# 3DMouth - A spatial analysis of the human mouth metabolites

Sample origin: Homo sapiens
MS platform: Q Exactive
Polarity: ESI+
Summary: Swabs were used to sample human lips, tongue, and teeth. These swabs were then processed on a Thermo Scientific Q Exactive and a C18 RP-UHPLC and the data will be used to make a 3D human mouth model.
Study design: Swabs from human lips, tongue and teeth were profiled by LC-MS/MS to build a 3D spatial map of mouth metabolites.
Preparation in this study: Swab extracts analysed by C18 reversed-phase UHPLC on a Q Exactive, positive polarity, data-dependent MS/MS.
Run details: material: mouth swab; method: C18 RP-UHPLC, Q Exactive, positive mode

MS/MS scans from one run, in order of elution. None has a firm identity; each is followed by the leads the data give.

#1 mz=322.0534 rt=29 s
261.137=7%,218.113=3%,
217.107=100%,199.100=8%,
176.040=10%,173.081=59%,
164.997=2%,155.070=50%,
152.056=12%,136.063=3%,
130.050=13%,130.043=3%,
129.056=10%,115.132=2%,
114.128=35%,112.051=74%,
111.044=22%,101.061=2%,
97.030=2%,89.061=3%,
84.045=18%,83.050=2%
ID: Tentative composition C10H13KN5O5+. (p = 0.78).
Assigned peaks: 84.045 C4H6NO+; 111.044 C6H7O2+; 112.051 C4H6N3O+; 129.056 C6H9O3+

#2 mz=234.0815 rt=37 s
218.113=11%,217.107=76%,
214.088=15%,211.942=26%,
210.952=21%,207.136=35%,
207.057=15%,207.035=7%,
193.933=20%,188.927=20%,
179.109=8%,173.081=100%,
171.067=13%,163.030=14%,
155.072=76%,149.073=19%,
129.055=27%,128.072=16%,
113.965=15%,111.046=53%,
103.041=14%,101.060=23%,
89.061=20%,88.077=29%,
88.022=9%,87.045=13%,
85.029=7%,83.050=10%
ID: Low-mass fragments fit 89.061 C4H9O2+, 88.077 C4H10NO+, 87.045 C4H7O2+, 85.029 C4H5O2+. Commonly read as 89.061 (polyethylene glycol unit), though other structures fit.

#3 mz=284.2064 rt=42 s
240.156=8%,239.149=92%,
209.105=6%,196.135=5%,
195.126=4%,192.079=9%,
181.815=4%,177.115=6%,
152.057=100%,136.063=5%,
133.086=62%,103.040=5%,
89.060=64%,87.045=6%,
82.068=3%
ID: Tentative composition C12H30NO6+. (p = 0.58).
Assigned peaks: 87.045 C4H7O2+; 89.060 C4H9O2+; 103.040 C4H7O3+; 152.057 C4H10NO5+; 196.135 C11H18NO2+ (CH12O4 lost); 239.149 C10H23O6+ (C2H7N lost)

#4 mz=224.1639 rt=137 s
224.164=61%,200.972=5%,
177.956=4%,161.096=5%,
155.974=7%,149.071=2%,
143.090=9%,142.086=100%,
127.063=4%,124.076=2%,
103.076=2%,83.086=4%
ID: Ion C13H22NO2+, likely [M+H]+ of C13H21NO2; structure open. (p = 0.85).
Assigned peaks: 142.086 C7H12NO2+ (C6H10 lost); 161.096 C11H13O+ (C2H9NO lost); 224.164 C13H22NO2+ precursor

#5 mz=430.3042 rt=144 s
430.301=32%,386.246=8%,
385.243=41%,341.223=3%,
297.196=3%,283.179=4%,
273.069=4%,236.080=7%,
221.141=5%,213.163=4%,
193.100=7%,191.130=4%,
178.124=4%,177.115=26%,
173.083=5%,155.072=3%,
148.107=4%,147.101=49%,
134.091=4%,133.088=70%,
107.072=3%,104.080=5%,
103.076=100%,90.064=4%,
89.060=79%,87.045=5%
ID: Low-mass fragments fit 89.060 C4H9O2+, 87.045 C4H7O2+. Commonly read as 89.060 (polyethylene glycol unit), though other structures fit.

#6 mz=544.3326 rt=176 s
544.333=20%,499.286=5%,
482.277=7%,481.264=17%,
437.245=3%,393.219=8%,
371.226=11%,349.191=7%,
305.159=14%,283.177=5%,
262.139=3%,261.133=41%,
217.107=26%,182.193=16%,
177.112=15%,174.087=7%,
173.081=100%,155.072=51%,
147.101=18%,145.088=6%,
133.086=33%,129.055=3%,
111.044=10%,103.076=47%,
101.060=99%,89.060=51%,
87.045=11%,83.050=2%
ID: [M+NH4]+ of C24H46O12; a weak lead is CCOCCOCCOCCOCCOCCOCCOCCOCCOC(=O)CCCCC(=O)O or something close to it. (p = 0.51).
Candidates for C24H46O12 [M+NH4]+, with the chance of each: CCOCCOCCOCCOCCOCCOCCOCCOCCOC(=O)CCCCC(=O)O, p=37%; not listed, p=63%
Assigned peaks: 87.045 C4H7O2+; 89.060 C4H9O2+; 101.060 C5H9O2+; 103.076 C5H11O2+; 111.044 C6H7O2+; 145.088 C7H13O3+; 147.101 C7H15O3+; 177.112 C8H17O4+; 182.193 C12H24N+; 217.107 C10H17O5+; 261.133 C12H21O6+; 283.177 C12H27O7+; 371.226 C16H35O9+; 481.264 C22H41O11+ (C2H9NO lost); 544.333 C24H50NO12+ precursor

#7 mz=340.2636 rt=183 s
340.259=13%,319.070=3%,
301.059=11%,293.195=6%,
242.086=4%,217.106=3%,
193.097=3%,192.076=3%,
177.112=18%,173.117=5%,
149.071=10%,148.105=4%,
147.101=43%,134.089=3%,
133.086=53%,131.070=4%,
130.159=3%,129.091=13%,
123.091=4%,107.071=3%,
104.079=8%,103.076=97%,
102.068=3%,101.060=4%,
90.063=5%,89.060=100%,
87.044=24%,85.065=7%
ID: Low-mass fragments fit 89.060 C4H9O2+, 87.044 C4H7O2+. Commonly read as 89.060 (polyethylene glycol unit), though other structures fit.

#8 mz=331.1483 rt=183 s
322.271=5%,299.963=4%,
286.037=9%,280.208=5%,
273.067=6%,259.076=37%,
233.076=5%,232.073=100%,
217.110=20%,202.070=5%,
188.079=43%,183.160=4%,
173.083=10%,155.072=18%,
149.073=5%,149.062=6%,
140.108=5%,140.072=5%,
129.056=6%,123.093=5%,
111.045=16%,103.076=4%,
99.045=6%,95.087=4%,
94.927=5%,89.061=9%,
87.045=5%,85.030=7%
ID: Low-mass fragments fit 89.061 C4H9O2+, 87.045 C4H7O2+, 85.030 C4H5O2+.
